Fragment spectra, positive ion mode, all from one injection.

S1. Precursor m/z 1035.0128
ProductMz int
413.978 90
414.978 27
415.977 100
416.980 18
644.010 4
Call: Ion formula probably C66H132NO6+. Much of the strong signal is not assigned to this ion. RT 184 s.

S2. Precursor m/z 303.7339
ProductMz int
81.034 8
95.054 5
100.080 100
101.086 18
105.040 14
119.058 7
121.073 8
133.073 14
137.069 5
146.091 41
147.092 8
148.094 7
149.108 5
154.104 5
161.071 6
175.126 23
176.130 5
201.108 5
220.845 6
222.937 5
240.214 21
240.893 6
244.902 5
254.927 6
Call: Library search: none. No confident formula. By mass alone: 81.034 C5H5O+. RT 221 s.

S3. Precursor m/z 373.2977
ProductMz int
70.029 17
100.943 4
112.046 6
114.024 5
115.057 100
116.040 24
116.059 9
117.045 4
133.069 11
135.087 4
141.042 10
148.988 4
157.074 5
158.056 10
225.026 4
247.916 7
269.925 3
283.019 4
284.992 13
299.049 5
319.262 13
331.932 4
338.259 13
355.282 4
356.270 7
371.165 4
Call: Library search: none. No confident formula. Mass differences fit H2O + NH3 to 338.259, 3 H2O to 319.262. By mass alone: 70.029 C3H4NO+. RT 230 s.

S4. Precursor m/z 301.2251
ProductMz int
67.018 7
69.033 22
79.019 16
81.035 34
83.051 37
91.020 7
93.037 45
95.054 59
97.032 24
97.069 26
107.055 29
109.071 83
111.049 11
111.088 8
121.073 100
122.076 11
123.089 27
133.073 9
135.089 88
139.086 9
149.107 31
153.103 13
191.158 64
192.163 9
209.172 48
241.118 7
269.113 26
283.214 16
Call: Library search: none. Candidate ion formulas, none certain: C14H29N4O3+ (score 0.14, explains 43%). By mass alone: 81.035 C5H5O+. RT 260 s.

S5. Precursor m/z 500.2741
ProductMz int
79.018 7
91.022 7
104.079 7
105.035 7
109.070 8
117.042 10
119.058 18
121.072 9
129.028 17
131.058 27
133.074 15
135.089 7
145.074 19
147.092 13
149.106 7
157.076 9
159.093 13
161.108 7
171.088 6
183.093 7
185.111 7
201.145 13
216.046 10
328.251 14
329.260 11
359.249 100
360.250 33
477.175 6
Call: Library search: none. No confident formula. Mass differences fit C2H8NO4P to 359.249. By mass alone: 157.076 C10H9N2+, 79.018 C5H3O+. RT 270 s.

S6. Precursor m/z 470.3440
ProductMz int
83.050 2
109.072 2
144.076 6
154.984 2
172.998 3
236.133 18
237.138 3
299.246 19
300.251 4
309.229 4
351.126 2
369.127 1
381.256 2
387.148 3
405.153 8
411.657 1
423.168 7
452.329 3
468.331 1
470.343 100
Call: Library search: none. No confident formula. Mass differences fit H2O to 452.329. By mass alone: 144.076 C5H10N3O2+, 83.050 C5H7O+. RT 279 s.

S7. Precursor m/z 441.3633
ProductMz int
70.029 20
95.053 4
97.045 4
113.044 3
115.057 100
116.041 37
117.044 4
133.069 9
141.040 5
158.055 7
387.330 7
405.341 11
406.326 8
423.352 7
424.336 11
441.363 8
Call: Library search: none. Candidate ion formulas, none certain: C24H49N4OS+ (score 0.28, explains 65%). Mass differences fit 2 H2O to 405.341. By mass alone: 70.029 C3H4NO+. RT 302 s.

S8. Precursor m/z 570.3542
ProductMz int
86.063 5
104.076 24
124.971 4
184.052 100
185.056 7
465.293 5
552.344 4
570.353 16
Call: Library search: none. Candidate ion formulas, none certain: C28H54NNaO7P+ (score 0.55, explains 93%). If right, neutral C28H54NO7P, [M+Na]+. RT 310 s.

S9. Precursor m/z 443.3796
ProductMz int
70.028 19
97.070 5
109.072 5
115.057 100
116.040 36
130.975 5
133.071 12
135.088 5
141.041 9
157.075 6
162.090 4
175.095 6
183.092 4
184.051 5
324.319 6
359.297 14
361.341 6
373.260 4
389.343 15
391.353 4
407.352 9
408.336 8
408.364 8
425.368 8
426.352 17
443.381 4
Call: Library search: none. No confident formula. Mass differences fit NH3 to 426.352, 3 H2O to 389.343. By mass alone: 70.028 C3H4NO+. RT 332 s.

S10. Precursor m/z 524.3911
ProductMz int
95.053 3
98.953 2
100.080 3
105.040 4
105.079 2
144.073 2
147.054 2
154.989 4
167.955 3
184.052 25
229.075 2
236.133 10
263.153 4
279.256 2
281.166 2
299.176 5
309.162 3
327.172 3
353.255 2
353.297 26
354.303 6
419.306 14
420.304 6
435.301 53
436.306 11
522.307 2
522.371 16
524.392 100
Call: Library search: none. Candidate ion formulas, none certain: C30H55NO4P+ (score 0.13, explains 85%). RT 338 s.

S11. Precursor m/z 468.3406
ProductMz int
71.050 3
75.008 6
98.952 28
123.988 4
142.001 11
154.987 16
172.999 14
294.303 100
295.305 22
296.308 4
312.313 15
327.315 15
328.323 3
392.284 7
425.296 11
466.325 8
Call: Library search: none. No confident formula. Mass differences fit C2H8NO4P to 327.315. By mass alone: 75.008 C2H3O3+. RT 351 s.

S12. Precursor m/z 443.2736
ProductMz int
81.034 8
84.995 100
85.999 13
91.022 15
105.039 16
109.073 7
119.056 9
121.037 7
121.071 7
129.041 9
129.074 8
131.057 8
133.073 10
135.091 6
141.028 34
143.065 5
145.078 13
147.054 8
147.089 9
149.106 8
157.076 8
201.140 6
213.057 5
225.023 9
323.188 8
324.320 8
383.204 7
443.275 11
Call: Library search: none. No confident formula. By mass alone: 141.028 C5H5N2O3+, 81.034 C5H5O+. RT 368 s.

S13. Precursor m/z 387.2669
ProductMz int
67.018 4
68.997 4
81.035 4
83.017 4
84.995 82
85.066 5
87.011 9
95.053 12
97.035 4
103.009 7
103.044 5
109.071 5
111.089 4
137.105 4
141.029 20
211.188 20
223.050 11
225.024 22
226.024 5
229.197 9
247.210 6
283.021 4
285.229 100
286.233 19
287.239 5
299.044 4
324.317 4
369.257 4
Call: Ion formula probably C23H35N2O3+. Much of the strong signal is not assigned to this ion. RT 371 s.

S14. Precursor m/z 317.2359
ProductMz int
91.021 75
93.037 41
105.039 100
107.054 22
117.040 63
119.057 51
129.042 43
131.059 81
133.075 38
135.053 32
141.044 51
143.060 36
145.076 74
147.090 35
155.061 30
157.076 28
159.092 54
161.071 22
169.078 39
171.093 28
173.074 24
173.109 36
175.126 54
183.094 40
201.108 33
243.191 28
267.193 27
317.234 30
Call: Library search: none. No confident formula. RT 379 s.

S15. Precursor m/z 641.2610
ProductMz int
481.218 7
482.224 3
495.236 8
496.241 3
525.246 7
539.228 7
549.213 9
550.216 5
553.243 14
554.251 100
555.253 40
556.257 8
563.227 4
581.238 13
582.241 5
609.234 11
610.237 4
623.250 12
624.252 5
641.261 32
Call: Ion C35H37N4O8+, likely [M+H]+ of C35H36N4O8; structure open. RT 381 s.

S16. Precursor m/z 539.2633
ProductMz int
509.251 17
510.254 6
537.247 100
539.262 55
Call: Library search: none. Candidate ion formulas, none certain: C29H40NaO8+ (score 0.21, explains 100%). RT 383 s.

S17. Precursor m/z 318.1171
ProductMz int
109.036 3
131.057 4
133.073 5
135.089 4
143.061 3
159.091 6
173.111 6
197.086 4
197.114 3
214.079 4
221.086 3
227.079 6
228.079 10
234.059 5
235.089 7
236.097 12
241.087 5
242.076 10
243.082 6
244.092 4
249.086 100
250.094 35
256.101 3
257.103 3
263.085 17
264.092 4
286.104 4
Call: Reads as metal adduct ion. RT 402 s.

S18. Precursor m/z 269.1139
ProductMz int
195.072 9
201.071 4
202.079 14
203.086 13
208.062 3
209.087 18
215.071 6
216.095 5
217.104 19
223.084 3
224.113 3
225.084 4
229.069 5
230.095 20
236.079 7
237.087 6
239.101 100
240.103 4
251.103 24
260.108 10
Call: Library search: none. Candidate ion formulas, none certain: C12H17N2O5+ (score 0.42, explains 36%). Mass differences fit H2O to 251.103, CH2O to 239.101. RT 405 s.

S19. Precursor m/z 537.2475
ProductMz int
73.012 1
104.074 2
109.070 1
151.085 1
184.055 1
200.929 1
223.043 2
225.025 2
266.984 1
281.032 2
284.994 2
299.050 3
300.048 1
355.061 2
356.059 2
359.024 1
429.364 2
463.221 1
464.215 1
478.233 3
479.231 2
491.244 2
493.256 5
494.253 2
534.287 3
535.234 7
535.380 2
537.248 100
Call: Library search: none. No confident formula. Mass differences fit CO2 to 493.256. RT 406 s.

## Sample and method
Organism or sample type: Rivulariaceae (cyanobacteria)
Instrument: maXis
Method: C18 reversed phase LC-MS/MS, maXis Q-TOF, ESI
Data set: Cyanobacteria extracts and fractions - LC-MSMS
